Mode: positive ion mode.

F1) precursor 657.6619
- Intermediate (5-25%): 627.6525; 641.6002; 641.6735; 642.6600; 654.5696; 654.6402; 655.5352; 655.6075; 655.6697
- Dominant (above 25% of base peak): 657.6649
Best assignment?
Neutral losses: CH2O to 627.6525. tR 10.7 min.

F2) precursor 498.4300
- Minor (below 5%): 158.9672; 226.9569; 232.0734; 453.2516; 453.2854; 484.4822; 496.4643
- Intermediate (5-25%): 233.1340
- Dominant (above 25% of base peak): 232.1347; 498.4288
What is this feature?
Ranked ion formulas (unconfirmed): C33H56NO2+, score 0.75. Top candidate: [M+H]+ of C33H55NO2. Assuming C33H56NO2+: assigned ions: 233.1340 C18H17+, 232.1347 C14H18NO2+. tR 10.9 min.

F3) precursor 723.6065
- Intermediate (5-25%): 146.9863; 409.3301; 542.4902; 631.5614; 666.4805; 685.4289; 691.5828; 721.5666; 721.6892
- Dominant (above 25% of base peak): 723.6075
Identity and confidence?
Neutral losses: CH4O to 691.5828. tR 10.7 min.

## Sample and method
Source given for the study: animalia
Instrument: maXis
Preparation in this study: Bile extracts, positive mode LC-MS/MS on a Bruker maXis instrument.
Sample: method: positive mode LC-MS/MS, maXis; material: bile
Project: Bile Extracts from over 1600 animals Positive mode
